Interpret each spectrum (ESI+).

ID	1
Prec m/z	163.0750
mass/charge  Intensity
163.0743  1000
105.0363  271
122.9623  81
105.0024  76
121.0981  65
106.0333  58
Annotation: Ion formula probably C10H11O2+. Possibly formed in the source. Observed at 4.7 min.

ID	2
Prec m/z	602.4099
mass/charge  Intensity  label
171.1372  1000  C10H19O2+
602.4102  701  precursor
585.3868  137  C28H57O12+ loss of NH3
172.1421  94
133.0871  72  C6H13O3+
586.3909  69
365.1390  41
221.1395  19
366.1277  19
175.1359  18
585.2771  17
303.2109  15
599.2957  14
215.1639  14
177.1034  13
541.3455  13
127.1137  12
389.2428  11
Annotation: [M+NH4]+ of C28H56O12; best candidate, uncertain: CCCCCCCC(=O)OCCOCCOCCOCCOCCOCCOCCOCCOCCOCCO. (p = 0.56). Observed at 5.0 min.
Chance of each structure for C28H56O12 [M+NH4]+: CCCCCCCC(=O)OCCOCCOCCOCCOCCOCCOCCOCCOCCOCCO, p=56% | CCCCC(CC)C(=O)OCCOCCOCCOCCOCCOCCOCCOCCOCCOCCO, p=19% | something else, p=25%

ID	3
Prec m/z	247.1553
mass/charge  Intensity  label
89.0234  1000  C3H5O3+ loss of C9H18O2
173.0809  788  C8H13O4+ loss of C4H10O
191.0885  473
145.0852  471  C7H13O3+ loss of C5H10O2
155.0694  225
107.0284  184
117.0176  164  C4H5O4+ loss of C8H18O
135.0263  142
189.1068  140
221.0686  129
174.0750  120
215.0353  118
173.0542  114
146.9939  109
81.0710  107  C6H9+ loss of C6H14O5
105.0282  103
109.0324  101
99.0115  90
Annotation: Ion C12H23O5+, likely [M+H]+ of C12H22O5; structure open. This scan alone may not settle the call. (p = 0.87). Observed at 4.8 min.
Chance of each structure for C12H22O5 [M+H]+: dibutyl (s)-malate, CCCCOC(=O)CC(O)C(=O)OCCCC, p=15% | butyl 2-(2-butoxy-2-oxoethoxy)acetate, CCCCOC(=O)COCC(=O)OCCCC, p=5% | something else, p=80%

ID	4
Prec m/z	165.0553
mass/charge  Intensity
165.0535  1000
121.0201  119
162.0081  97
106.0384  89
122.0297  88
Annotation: Ion formula probably C9H9O3+. This scan alone may not settle the call. Observed at 4.7 min.

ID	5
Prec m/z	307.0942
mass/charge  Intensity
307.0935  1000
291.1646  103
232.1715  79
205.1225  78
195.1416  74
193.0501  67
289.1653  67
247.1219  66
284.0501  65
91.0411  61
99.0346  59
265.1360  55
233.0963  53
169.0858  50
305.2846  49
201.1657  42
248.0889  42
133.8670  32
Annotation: Ion formula probably C17H16NaO4+. Another ion of the same compound would help confirm this. Observed at 5.0 min.

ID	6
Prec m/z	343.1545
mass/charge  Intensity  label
163.0763  1000  C10H11O2+ loss of C10H12O3
105.0359  154
164.0816  122
164.0541  55
181.1221  50  C11H17O2+ loss of C9H6O3
325.2093  36
341.2022  35
200.0230  35
101.0560  34
326.2487  33
183.0943  32
96.0554  29
126.1044  28
163.1125  28
339.2360  28
96.0876  27
226.1155  27
290.1129  27
Annotation: [M+H]+ of C20H22O5; best candidate, uncertain: Di(propylene glycol) dibenzoate, CC(COCC(C)OC(=O)c1ccccc1)OC(=O)c1ccccc1. This scan alone may not settle the call. (p = 0.56). Observed at 4.8 min.
Chance of each structure for C20H22O5 [M+H]+: Di(propylene glycol) dibenzoate, CC(COCC(C)OC(=O)c1ccccc1)OC(=O)c1ccccc1, p=56% | 2-(2-benzoyloxypropoxy)propyl benzoate, CC(COC(=O)c1ccccc1)OCC(C)OC(=O)c1ccccc1, p=8% | 3-(3-benzoyloxypropoxy)propyl benzoate, O=C(OCCCOCCCOC(=O)c1ccccc1)c1ccccc1, p=6% | something else, p=30%

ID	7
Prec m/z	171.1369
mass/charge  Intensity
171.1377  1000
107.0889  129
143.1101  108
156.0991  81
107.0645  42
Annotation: Ion C10H19O2+, likely [M+H]+ of C10H18O2; structure open. Observed at 4.9 min.

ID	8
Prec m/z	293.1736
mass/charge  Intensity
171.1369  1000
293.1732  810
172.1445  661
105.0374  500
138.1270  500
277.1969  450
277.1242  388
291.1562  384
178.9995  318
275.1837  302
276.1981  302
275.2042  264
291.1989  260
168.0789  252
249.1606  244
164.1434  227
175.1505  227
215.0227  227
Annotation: Ion formula probably C17H25O4+. Some main peaks are unassigned, so the spectrum may be mixed. Observed at 4.8 min.

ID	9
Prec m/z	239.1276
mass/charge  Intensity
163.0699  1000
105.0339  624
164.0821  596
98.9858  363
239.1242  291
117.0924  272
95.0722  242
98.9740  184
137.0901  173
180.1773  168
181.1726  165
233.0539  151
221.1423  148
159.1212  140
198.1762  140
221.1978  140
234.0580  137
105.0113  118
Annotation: Ion C13H19O4+, likely [M+H]+ of C13H18O4; structure open. Some main peaks are unassigned, so the spectrum may be mixed. Observed at 4.8 min.

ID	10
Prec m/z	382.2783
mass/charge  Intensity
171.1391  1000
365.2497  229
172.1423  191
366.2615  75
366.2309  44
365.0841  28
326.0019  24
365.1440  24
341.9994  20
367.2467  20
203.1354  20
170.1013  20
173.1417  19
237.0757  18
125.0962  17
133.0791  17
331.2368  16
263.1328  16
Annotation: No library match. Candidate ion formulas, none certain: C18H40NO7+ (48% of fragment height); C22H40NO2S+ (51% of fragment height). Top candidate: [M+NH4]+ of C18H36O7. Assuming C18H40NO7+: fragments: 365.2497 C18H37O7+, 171.1391 C10H19O2+. Neutral losses: NH3 to 365.2497. Observed at 4.9 min.

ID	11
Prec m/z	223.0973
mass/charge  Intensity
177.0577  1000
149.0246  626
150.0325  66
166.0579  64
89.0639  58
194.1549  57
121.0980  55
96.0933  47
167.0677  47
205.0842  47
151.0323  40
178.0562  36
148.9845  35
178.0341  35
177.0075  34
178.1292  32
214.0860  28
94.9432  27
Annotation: The ion is C12H15O4+. This scan alone may not settle the call. Some main peaks are unassigned, so the spectrum may be mixed. Observed at 4.7 min.

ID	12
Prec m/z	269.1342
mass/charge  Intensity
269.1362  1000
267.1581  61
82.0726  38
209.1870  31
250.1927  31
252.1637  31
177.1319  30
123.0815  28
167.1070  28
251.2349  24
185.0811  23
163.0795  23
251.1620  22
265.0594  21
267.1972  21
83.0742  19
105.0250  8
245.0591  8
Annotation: Ion formula probably C12H22NaO5+. Another ion of the same compound would help confirm this. Observed at 4.9 min.

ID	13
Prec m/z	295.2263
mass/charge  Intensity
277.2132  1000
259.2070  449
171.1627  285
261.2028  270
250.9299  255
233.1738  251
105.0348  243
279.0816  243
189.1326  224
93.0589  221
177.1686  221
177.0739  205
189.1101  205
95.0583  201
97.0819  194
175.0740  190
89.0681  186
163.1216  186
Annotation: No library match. Candidate ion formulas, none certain: C18H31O3+ (26% of fragment height). Assuming C18H31O3+: peaks explained: 277.2132 C18H29O2+, 259.2070 C18H27O+, 105.0348 C7H5O+. Neutral losses: 2 H2O to 259.2070. Observed at 4.8 min.

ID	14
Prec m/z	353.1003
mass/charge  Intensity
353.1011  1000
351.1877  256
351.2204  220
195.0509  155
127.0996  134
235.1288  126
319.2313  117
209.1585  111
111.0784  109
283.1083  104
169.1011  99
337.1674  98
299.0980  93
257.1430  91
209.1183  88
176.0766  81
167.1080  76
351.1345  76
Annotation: Ion formula probably C18H18NaO6+. Another ion of the same compound would help confirm this. Observed at 4.7 min.

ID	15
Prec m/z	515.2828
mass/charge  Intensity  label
269.1376  1000
270.1350  236
261.0982  184  C11H17O7+
267.1639  177
227.1326  167
513.2711  135
323.1548  128
183.1073  118
171.1446  113
506.2697  108
305.1580  106
337.0958  104
88.1139  99
195.0988  99  C9H16NaO3+
335.1888  99
151.0001  94  C5H4NaO4+
216.1286  94
166.0948  92
Annotation: [2M+Na]+ of C12H22O5; best candidate, uncertain: dibutyl (s)-malate, CCCCOC(=O)CC(O)C(=O)OCCCC. Another ion of the same compound would help confirm this. (p = 0.64). Observed at 4.8 min.

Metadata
Source given for the study: environmental samples
Instrument: maXis
Treatment: cadaver decomposition
Method: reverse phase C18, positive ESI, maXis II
Setting: temperate forest facility
Material: soil swab near human cadaver
Study: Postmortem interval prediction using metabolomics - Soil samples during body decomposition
